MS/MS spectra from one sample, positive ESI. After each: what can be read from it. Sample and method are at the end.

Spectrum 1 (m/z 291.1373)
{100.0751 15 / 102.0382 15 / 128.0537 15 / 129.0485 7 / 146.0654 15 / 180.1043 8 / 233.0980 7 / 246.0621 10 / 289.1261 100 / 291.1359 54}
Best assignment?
Unassigned. RT 2.3 min.

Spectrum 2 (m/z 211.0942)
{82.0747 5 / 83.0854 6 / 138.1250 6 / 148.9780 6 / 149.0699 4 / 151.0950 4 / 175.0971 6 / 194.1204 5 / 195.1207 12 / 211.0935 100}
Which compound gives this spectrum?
Composition C9H16NaO4+; not identified further. Another ion of the same compound would help confirm this. RT 3.2 min.

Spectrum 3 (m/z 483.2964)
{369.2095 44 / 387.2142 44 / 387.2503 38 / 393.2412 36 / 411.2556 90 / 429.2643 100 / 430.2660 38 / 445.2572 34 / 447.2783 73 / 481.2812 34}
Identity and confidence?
Ion formula probably C26H43O8+. RT 3.7 min.

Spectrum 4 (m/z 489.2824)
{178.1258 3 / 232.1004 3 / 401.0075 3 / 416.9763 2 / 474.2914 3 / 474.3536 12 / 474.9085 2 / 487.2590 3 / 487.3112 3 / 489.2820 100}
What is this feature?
Composition C26H42NaO7+; not identified further. Another ion of the same compound would help confirm this. RT 3.7 min.

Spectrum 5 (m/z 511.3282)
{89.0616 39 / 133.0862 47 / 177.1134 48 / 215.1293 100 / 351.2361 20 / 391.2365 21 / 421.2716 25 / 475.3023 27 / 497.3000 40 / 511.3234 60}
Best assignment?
Ion formula probably C28H47O8+. A better scan would help confirm this. RT 3.8 min.

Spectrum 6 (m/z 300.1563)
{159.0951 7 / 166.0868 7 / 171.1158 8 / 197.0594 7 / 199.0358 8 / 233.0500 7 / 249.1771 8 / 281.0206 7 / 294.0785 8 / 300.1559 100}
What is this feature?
Ion formula probably C16H23NNaO3+. Another ion of the same compound would help confirm this. RT 3.9 min.

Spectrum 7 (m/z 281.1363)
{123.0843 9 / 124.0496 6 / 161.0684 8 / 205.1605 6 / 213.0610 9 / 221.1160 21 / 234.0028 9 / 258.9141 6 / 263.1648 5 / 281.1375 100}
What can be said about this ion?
Mass differences fit C2H4O2 to 221.1160. Small ions: 124.0496 C5H6N3O+. RT 4.0 min.

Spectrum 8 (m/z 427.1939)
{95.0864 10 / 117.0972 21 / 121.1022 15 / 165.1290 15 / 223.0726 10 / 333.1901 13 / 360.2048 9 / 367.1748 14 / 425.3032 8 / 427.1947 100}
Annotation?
Unknown. RT 4.2 min.

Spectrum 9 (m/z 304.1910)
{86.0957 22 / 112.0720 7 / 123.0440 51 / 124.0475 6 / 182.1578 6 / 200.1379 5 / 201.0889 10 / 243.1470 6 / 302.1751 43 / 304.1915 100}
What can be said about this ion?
Composition C18H26NO3+; not identified further. RT 4.3 min.

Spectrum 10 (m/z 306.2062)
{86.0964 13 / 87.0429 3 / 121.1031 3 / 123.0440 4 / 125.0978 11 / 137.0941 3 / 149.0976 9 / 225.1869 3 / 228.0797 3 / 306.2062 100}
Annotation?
Ion formula probably C18H28NO3+. RT 4.5 min.

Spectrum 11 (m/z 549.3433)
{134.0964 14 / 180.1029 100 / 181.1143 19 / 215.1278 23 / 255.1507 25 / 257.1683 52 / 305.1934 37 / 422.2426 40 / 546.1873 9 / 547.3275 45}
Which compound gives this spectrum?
Small ions: 134.0964 C9H12N+. RT 4.8 min.

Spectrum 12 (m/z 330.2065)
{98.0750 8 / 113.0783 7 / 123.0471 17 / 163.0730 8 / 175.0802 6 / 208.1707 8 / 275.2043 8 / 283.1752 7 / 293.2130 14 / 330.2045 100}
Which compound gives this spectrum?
Ion formula probably C20H28NO3+. RT 4.9 min.

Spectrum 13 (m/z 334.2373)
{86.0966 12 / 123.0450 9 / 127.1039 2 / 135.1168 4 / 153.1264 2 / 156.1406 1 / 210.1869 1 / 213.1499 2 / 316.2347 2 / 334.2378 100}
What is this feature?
Composition C20H32NO3+; not identified further. A better scan would help confirm this. Confidence 0.94. RT 5.1 min.
Assigned peaks: m/z 86.0966 C5H12N+; m/z 135.1168 C10H15+; m/z 153.1264 C10H17O+; m/z 213.1499 C15H19N+•; m/z 334.2378 C20H32NO3+ precursor

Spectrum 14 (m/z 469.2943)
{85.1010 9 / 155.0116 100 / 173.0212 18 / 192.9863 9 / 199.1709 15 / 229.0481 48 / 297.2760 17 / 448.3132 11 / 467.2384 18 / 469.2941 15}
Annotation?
Ion formula probably C22H46O8P+. A better scan would help confirm this. RT 5.7 min.

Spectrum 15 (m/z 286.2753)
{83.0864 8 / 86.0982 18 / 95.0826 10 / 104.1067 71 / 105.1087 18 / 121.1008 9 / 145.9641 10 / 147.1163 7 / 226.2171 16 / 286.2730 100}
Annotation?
Small ions: 104.1067 C5H14NO+, 83.0864 C6H11+. Tentative formulas, best first: C17H36NO2+, score 0.28. RT 6.0 min.

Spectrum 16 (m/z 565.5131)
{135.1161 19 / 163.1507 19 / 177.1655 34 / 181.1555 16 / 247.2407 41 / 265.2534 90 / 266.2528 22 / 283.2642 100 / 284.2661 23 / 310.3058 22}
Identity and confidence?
Small ions: 135.1161 C10H15+. RT 8.8 min.

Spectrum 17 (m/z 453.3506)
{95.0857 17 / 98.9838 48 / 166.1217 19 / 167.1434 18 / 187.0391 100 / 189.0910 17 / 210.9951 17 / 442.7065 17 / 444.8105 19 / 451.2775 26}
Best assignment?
Small ions: 167.1434 C11H19O+, 95.0857 C7H11+. RT 9.2 min.

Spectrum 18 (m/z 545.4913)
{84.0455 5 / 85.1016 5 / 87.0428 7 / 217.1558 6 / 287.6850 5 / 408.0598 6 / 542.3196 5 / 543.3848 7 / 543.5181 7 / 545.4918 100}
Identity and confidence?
Ion formula probably C34H66NaO3+. Another ion of the same compound would help confirm this. RT 9.6 min.

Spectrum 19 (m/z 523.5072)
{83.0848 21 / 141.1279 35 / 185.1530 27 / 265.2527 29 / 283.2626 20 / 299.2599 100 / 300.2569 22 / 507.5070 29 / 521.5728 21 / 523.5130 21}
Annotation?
Ion formula probably C34H67O3+. RT 9.6 min.

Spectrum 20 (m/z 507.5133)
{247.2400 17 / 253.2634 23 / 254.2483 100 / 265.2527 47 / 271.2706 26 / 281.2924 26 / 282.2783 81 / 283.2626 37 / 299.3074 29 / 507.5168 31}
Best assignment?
Ion formula probably C34H67O2+. Some main peaks are unassigned, so the spectrum may be mixed. RT 9.7 min.

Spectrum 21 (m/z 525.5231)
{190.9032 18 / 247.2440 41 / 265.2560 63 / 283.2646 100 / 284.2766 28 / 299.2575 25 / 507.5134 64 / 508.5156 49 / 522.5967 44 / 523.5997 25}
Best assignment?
Ion formula probably C34H69O3+. A better scan would help confirm this. Some main peaks are unassigned, so the spectrum may be mixed. RT 9.7 min.

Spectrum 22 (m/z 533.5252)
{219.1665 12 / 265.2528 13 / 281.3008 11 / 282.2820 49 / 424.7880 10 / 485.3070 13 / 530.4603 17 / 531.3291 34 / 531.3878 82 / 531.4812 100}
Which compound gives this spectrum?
Ion formula probably C36H69O2+. A better scan would help confirm this. Some main peaks are unassigned, so the spectrum may be mixed. RT 9.7 min.

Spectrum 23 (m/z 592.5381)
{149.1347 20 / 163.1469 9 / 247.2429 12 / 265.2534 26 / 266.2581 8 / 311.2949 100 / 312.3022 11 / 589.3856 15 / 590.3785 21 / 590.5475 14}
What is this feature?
Ion formula probably C38H71O4+. The selected precursor is its M+1 isotope peak. Confidence 0.88. RT 10.2 min.

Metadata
Organism: Homo sapiens
Acquired on: maXis
Study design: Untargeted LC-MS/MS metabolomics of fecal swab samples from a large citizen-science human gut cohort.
Material: feces
Extract: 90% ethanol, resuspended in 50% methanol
Clinical group: healthy
Study: AmericanGut3K dataset
Keywords: Fecal
Repository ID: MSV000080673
